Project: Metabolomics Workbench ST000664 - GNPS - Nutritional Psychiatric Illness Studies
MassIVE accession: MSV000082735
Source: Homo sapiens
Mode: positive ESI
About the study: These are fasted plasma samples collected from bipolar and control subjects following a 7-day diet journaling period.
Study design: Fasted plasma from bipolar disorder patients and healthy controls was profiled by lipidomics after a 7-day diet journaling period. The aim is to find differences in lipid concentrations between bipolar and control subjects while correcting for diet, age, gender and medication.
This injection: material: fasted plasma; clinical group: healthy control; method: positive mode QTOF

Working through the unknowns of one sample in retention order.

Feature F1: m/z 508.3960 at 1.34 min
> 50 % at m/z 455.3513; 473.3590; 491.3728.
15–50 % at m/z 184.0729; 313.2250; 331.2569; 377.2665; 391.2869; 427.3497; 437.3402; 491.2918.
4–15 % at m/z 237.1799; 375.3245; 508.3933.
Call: Ion formula probably C30H54NO5+. This spectrum alone may not be enough to confirm it. Estimated probability 0.61.
Peaks: 184.0729: C9H12O4+•; 375.3245: C25H43O2+ (loss of C5H11NO3); 391.2869: C24H39O4+ (loss of C6H15NO); 437.3402: C30H45O2+ (loss of H9NO3); 455.3513: C30H47O3+ (loss of 2 H2O + NH3); 491.3728: C30H51O5+ (loss of NH3)

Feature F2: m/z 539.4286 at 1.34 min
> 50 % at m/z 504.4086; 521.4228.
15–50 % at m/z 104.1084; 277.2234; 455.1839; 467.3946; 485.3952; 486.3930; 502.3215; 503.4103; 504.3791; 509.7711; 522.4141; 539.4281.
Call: Losses from the precursor: H2O to 521.4228, 2 H2O to 503.4103. No formula scored well. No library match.

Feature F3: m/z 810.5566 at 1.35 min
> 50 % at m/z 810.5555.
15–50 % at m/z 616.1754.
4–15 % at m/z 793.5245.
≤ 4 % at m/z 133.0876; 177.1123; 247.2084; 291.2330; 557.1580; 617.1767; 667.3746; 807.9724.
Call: C41H80NO14+; most likely C41H76O14 as [M+NH4]+. No structure assigned.

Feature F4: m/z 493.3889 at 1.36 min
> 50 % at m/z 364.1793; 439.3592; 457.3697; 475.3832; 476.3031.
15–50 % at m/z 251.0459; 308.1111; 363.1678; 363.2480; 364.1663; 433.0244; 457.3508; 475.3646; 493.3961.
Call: Ion formula probably C30H53O5+.

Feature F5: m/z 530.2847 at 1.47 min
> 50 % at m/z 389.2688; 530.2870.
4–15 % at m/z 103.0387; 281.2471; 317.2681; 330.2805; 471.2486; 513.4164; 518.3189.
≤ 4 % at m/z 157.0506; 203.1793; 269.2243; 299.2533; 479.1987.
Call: Ion formula probably C26H45NO8P+. Estimated probability 0.67.
Peaks: 103.0387: C4H7O3+; 203.1793: C15H23+; 281.2471: C18H33O2+; 317.2681: C18H37O4+; 330.2805: C22H36NO+; 389.2688: C24H37O4+ (loss of C2H8NO4P); 530.2870: C26H45NO8P+ precursor

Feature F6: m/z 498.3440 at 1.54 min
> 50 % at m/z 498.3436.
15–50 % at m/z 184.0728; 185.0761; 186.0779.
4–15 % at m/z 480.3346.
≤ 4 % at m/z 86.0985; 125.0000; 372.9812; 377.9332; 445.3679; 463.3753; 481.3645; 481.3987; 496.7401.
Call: Ion formula probably C24H51NO7P+. What was isolated is the M+2 isotope of that ion.

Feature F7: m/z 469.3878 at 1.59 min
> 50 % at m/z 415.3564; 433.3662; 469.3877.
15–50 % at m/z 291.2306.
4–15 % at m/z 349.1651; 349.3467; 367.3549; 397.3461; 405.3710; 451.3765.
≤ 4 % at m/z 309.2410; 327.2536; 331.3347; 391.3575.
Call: C28H53O5+; most likely C28H52O5 as [M+H]+. No structure assigned. Estimated probability 0.87.
Peaks: 349.3467: C24H45O+ (loss of C4H8O4); 391.3575: C26H47O2+ (loss of C2H6O3); 397.3461: C28H45O+ (loss of H8O4); 415.3564: C28H47O2+ (loss of 3 H2O); 433.3662: C28H49O3+ (loss of 2 H2O); 469.3877: C28H53O5+ precursor

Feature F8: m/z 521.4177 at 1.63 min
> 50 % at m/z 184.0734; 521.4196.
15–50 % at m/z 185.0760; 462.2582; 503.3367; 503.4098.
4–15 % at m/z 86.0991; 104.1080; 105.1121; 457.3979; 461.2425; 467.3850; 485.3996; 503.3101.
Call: Losses from the precursor: H2O to 503.4098, 2 H2O to 485.3996. By mass alone: 104.1080 C5H14NO+. No formula scored well. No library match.

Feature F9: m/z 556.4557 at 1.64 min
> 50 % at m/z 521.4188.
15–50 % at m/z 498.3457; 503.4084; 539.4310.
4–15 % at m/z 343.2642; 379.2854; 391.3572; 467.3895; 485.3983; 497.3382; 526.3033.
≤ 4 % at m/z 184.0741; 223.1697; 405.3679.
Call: Ion formula probably C32H62NO6+. Estimated probability 0.59.
Peaks: 391.3572: C26H47O2+ (loss of C6H15NO4); 467.3895: C32H51O2+ (loss of H11NO4); 485.3983: C32H53O3+ (loss of H9NO3); 503.4084: C32H55O4+ (loss of 2 H2O + NH3); 521.4188: C32H57O5+ (loss of H2O + NH3); 539.4310: C32H59O6+ (loss of NH3)
Structure candidates for C32H58O6 [M+NH4]+, most likely first: 13,20-dioxodotriacontanedioic acid, O=C(O)CCCCCCCCCCCC(=O)CCCCCCC(=O)CCCCCCCCCCCC(=O)O, p=0.34; not listed, p=0.66

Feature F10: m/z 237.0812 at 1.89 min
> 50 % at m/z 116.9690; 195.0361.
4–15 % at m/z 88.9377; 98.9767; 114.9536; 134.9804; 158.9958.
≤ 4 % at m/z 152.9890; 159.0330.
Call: Reads as calcium adduct ion (CaC8H21O3S+). Estimated probability 0.93.

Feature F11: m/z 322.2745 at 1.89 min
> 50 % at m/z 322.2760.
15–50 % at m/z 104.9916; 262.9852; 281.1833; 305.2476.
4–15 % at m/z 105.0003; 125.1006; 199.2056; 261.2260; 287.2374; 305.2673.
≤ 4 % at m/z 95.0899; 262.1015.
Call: Ion formula probably C20H36NO2+.

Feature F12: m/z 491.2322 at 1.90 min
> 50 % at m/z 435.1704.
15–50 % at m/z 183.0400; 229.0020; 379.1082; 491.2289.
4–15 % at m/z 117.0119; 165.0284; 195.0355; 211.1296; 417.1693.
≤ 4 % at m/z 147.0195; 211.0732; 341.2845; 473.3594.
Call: Ion formula probably C23H41O7P2+. Estimated probability 0.59.
Peaks: 229.0020: C5H11O6P2+; 379.1082: C15H25O7P2+ (loss of C8H16); 435.1704: C19H33O7P2+ (loss of C4H8); 491.2289: C23H41O7P2+ precursor

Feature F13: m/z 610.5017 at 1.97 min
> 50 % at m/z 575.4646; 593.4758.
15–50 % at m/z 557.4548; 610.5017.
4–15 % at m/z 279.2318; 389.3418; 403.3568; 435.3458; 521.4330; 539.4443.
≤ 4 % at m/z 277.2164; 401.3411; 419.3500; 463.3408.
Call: C36H68NO6+; most likely C36H64O6 as [M+NH4]+. No structure assigned. Estimated probability 0.98.
Peaks: 279.2318: C18H31O2+; 389.3418: C26H45O2+; 403.3568: C27H47O2+; 435.3458: C27H47O4+ (loss of C9H21NO2); 539.4443: C36H59O3+ (loss of H9NO3); 557.4548: C36H61O4+ (loss of 2 H2O + NH3); 593.4758: C36H65O6+ (loss of NH3); 610.5017: C36H68NO6+ precursor

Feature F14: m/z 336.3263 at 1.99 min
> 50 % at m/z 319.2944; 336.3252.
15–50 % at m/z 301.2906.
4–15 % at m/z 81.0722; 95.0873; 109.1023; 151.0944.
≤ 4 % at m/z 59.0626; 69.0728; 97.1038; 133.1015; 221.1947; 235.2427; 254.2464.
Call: Composition C22H42NO+; not identified further. This scan alone may not settle the call.

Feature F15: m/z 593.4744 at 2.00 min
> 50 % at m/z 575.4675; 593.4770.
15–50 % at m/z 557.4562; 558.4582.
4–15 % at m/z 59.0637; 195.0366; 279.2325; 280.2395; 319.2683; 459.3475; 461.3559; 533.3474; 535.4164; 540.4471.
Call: Ion formula probably C36H65O6+. This scan alone may not settle the call. Estimated probability 0.87.
Peaks: 279.2325: C18H31O2+; 557.4562: C36H61O4+ (loss of 2 H2O); 575.4675: C36H63O5+ (loss of H2O); 593.4770: C36H65O6+ precursor

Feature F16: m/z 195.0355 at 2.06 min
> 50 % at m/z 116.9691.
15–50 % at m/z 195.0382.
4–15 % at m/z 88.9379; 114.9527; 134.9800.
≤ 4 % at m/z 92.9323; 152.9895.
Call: Likely inorganic or metal-containing ion. Estimated probability 0.80.

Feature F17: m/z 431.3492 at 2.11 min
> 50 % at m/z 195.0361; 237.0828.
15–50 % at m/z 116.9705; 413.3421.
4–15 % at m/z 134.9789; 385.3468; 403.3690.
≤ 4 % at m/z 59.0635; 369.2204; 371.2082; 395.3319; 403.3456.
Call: Composition C28H47O3+; not identified further. May be an in-source fragment.

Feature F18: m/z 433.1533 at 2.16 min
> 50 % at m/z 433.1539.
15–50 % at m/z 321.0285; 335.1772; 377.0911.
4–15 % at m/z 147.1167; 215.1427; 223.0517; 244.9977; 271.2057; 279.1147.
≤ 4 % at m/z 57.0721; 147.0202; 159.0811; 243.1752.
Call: Losses from the precursor: C4H8 to 377.0911, H3PO4 to 335.1772. By mass alone: 147.1167 C11H15+. No formula scored well. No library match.

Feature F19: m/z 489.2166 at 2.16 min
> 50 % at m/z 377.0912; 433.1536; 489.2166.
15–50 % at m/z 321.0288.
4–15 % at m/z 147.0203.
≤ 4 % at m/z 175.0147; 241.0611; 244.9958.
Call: Ion formula probably C23H39O7P2+. Another ion of the same compound would help confirm this. Estimated probability 0.78.
Peaks: 147.0203: C5H8O3P+; 321.0288: C11H15O7P2+ (loss of C12H24); 377.0912: C15H23O7P2+ (loss of C8H16); 433.1536: C19H31O7P2+ (loss of C4H8); 489.2166: C23H39O7P2+ precursor

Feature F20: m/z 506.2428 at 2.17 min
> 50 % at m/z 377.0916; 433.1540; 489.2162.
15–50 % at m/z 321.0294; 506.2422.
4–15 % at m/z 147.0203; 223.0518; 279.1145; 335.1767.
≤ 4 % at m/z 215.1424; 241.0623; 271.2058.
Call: C23H42NO7P2+; most likely C23H38O7P2 as [M+NH4]+. No structure assigned. Estimated probability 0.81.
Peaks: 147.0203: C5H8O3P+; 223.0518: C11H12O3P+; 321.0294: C11H15O7P2+ (loss of C12H27N); 377.0916: C15H23O7P2+ (loss of C8H19N); 433.1540: C19H31O7P2+ (loss of C4H11N); 489.2162: C23H39O7P2+ (loss of NH3); 506.2422: C23H42NO7P2+ precursor
Structure candidates for C23H38O7P2 [M+NH4]+, most likely first: CC(C)(C)c1cc(C(C)(C)C)c(OP2OCC3(CO2)COP(=O)(O)OC3)c(C(C)(C)C)c1 (in silico), p=0.18; not listed, p=0.82

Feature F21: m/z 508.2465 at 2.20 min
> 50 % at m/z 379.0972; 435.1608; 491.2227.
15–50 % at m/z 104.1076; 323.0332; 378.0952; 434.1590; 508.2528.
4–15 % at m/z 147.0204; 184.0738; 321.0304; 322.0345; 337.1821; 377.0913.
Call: Losses from the precursor: NH3 to 491.2227. By mass alone: 104.1076 C5H14NO+. No formula scored well. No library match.

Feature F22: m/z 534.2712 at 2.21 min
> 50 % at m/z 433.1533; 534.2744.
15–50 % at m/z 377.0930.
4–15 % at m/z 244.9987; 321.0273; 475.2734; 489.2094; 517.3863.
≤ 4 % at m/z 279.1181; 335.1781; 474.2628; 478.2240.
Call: Ranked ion formulas (unconfirmed): C29H41KN3O4+ 0.65. Top candidate: [M+K]+ of C29H41N3O4. Assuming C29H41KN3O4+: assigned ions: 475.2734 C28H40KN2O2+, 433.1533 C23H26KN2O4+, 377.0930 C19H18KN2O4+, 321.0273 C15H10KN2O4+. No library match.

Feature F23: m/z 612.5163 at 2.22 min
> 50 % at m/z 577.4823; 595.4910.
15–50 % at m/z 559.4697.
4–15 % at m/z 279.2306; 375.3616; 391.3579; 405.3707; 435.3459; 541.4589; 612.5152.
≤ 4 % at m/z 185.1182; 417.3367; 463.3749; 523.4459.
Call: Ion formula probably C36H70NO6+. Another ion of the same compound would help confirm this.

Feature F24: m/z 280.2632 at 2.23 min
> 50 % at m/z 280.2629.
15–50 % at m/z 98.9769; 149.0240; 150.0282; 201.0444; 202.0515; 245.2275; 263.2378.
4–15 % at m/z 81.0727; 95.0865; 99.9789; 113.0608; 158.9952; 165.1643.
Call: Composition C18H34NO+; not identified further.

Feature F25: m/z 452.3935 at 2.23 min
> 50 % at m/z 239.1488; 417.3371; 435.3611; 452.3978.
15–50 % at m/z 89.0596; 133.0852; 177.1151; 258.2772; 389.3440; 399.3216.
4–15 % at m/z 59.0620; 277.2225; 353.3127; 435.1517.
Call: Ion formula probably C24H54NO6+. This scan alone may not settle the call.

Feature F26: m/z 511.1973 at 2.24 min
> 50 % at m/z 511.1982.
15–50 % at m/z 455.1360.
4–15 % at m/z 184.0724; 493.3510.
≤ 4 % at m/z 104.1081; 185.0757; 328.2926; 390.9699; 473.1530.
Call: C23H38NaO7P2+; most likely C23H38O7P2 as [M+Na]+. No structure assigned. Another ion of the same compound would help confirm this. Estimated probability 0.76.
Peaks: 184.0724: C9H12O4+•; 455.1360: C19H30NaO7P2+ (loss of C4H8); 511.1982: C23H38NaO7P2+ precursor

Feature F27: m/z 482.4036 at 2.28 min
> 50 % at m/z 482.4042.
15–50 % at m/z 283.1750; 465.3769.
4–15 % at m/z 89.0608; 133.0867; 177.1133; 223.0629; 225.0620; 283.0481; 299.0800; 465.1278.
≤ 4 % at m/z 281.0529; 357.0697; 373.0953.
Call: By mass alone: 133.0867 C6H13O3+, 89.0608 C4H9O2+. No formula scored well. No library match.

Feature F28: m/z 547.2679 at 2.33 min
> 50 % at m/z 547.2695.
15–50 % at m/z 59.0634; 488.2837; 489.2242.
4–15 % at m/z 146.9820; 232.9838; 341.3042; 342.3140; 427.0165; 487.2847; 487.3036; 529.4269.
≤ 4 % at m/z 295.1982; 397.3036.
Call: Ion formula probably C25H45N2O7P2+. Another ion of the same compound would help confirm this.

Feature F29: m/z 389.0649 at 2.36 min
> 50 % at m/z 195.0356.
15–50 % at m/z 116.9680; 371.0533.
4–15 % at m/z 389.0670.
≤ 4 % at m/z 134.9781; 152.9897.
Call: Possibly a dimer of the ion at 195.0356. No formula scored well. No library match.
